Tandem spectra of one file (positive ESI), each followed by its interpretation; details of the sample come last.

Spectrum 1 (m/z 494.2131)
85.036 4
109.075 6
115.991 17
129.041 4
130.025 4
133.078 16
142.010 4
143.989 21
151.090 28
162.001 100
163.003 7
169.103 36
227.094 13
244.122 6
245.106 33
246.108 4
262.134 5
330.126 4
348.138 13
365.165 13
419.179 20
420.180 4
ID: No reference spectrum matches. Formula: undetermined. Precursor loses C2H5NO2 to 419.179. By mass alone: 109.075 C6H9N2+. It comes off at 2.7 min.

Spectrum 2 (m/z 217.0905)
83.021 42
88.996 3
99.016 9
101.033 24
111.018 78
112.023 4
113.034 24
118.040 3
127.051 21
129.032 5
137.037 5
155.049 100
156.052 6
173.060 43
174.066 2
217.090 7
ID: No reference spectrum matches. Formula: undetermined. By mass alone: 111.018 C4H3N2O2+. It comes off at 2.8 min.

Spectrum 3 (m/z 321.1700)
146.062 3
159.069 4
160.078 4
161.086 2
188.125 2
206.087 4
248.152 4
257.151 4
275.163 100 C17H23O3+ (loss of CH2O2)
276.166 17
277.171 2
303.160 2
321.170 86 C18H25O5+ (precursor)
ID: Likely formula C18H24O5 ([M+H]+, ion C18H25O5+). It comes off at 2.9 min.

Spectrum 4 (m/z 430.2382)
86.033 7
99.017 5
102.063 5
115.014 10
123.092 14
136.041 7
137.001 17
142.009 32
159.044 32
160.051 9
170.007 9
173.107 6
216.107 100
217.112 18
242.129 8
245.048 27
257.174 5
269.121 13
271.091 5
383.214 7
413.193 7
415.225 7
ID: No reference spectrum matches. Formula: undetermined. By mass alone: 173.107 C11H13N2+, 123.092 C7H11N2+. It comes off at 3.0 min.

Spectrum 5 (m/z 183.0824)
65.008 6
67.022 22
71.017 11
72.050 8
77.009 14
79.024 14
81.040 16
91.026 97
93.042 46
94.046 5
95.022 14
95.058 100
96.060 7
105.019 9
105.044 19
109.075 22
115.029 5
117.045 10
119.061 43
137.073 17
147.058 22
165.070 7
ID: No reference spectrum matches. Formula: undetermined. It comes off at 3.3 min.

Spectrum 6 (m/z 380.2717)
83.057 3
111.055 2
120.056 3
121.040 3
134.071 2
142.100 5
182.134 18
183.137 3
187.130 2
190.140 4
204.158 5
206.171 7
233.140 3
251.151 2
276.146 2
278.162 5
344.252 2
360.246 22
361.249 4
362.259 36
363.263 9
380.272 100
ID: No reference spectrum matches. Formula: undetermined. Precursor loses H2O to 362.259. By mass alone: 134.071 C7H8N3+, 111.055 C5H7N2O+. It comes off at 3.5 min.

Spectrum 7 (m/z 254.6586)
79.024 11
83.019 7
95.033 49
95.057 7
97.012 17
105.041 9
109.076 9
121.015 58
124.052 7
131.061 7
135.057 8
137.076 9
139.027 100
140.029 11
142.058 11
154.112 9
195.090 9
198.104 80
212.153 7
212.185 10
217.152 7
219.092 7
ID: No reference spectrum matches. Formula: undetermined. It comes off at 3.5 min.

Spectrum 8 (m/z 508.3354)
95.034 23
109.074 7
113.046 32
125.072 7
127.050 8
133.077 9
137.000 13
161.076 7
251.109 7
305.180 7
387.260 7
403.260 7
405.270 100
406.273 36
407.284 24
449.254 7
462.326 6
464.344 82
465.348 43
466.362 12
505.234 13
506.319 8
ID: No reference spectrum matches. Formula: undetermined. Precursor loses CO2 to 464.344. By mass alone: 127.050 C5H7N2O2+. It comes off at 3.5 min.

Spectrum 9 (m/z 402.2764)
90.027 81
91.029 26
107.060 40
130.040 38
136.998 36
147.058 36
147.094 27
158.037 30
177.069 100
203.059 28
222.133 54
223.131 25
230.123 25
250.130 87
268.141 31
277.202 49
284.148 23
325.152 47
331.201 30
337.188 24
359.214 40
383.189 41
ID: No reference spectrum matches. Formula: undetermined. By mass alone: 107.060 C6H7N2+. It comes off at 3.6 min.

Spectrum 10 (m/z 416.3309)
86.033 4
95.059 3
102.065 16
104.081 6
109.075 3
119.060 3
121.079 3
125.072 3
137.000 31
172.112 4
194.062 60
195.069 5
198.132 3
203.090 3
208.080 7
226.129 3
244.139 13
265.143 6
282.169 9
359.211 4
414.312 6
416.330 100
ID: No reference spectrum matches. Formula: undetermined. By mass alone: 172.112 C12H14N+, 125.072 C6H9N2O+. It comes off at 3.6 min.

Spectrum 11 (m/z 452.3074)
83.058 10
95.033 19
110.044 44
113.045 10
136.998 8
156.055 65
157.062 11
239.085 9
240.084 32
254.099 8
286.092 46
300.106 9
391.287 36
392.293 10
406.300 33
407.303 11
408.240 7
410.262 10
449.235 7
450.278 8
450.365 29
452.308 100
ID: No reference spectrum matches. Formula: undetermined. Precursor loses CH2O2 to 406.300. By mass alone: 156.055 C9H6N3+. It comes off at 3.7 min.

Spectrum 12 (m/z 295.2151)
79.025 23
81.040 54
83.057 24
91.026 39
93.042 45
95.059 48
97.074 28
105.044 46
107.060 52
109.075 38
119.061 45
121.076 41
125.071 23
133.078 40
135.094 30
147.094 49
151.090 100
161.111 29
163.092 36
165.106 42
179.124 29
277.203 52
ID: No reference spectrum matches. Formula: undetermined. Precursor loses H2O to 277.203. By mass alone: 125.071 C6H9N2O+, 121.076 C7H9N2+, 107.060 C6H7N2+. It comes off at 3.8 min.

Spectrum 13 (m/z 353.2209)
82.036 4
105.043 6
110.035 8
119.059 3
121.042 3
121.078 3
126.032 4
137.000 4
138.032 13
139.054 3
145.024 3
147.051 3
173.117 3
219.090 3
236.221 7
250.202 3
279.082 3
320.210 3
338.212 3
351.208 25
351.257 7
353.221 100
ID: Best ion formula, uncertain: C20H30N2NaO2+. This scan alone may not settle the call. It comes off at 4.0 min.

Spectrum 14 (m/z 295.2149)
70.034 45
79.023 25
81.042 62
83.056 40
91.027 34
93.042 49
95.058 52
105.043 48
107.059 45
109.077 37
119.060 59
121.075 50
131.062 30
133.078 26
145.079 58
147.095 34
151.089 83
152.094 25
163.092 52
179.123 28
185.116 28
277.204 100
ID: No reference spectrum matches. Formula: undetermined. Precursor loses H2O to 277.204. By mass alone: 119.060 C7H7N2+, 109.077 C6H9N2+. It comes off at 4.2 min.

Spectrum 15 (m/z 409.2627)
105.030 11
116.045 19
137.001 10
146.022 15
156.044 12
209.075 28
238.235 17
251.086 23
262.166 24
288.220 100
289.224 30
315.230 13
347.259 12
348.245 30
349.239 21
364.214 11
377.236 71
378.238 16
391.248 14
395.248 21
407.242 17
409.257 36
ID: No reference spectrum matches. Formula: undetermined. Precursor loses CH4O to 377.236. It comes off at 4.2 min.

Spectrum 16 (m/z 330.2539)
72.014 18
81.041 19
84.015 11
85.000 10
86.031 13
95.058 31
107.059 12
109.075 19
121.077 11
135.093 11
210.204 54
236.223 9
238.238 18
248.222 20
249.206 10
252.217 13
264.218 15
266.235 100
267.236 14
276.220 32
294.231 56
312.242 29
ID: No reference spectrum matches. Formula: undetermined. Precursor loses H2O to 312.242, 2 H2O to 294.231, 3 H2O to 276.220. By mass alone: 121.077 C7H9N2+, 109.075 C6H9N2+. It comes off at 4.2 min.

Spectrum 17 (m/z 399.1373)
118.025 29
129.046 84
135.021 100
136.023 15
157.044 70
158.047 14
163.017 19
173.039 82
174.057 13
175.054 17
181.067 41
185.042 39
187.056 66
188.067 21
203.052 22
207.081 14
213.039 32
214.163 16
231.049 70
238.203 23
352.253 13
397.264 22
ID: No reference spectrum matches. Formula: undetermined. It comes off at 4.3 min.

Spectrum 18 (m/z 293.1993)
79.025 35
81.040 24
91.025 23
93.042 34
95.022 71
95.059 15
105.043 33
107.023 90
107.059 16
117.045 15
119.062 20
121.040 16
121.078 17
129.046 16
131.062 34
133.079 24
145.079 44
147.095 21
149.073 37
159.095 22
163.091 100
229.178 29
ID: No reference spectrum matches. Formula: undetermined. By mass alone: 117.045 C7H5N2+. It comes off at 4.3 min.

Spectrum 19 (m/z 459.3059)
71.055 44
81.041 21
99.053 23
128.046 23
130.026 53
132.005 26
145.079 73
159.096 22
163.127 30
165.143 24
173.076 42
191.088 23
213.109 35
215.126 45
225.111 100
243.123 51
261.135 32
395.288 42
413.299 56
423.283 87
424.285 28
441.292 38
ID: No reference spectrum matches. Formula: undetermined. Precursor loses 2 H2O to 423.283, CH2O2 to 413.299, CH2O2 + H2O to 395.288. It comes off at 4.4 min.

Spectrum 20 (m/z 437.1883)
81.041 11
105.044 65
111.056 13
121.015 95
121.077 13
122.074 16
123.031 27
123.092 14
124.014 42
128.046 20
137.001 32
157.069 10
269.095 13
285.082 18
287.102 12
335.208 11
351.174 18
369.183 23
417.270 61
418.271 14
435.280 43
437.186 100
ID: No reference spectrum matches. Formula: undetermined. By mass alone: 123.092 C7H11N2+, 111.056 C5H7N2O+, 105.044 C6H5N2+. It comes off at 4.6 min.

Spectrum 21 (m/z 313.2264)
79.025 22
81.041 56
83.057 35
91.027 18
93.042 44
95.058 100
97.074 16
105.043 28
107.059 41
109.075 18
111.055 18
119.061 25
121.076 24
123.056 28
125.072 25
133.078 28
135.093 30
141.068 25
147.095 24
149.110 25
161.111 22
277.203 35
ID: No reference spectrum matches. Formula: undetermined. By mass alone: 125.072 C6H9N2O+, 121.076 C7H9N2+, 119.061 C7H7N2+, 111.055 C5H7N2O+, 109.075 C6H9N2+. It comes off at 4.6 min.

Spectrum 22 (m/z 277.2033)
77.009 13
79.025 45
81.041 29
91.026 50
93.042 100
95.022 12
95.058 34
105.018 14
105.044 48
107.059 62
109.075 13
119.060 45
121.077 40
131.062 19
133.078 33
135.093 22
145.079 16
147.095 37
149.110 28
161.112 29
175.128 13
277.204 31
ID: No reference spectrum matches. Formula: undetermined. By mass alone: 119.060 C7H7N2+. It comes off at 4.6 min.

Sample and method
Species: Ramaria flavobrunnescens var. aromatica
Acquired on: impact HD
Setting: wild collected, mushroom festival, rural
Extract: methanol
Material: mushroom fruiting body tissue
Dataset: Mount Pisgah Mushrooms 2019 Samples
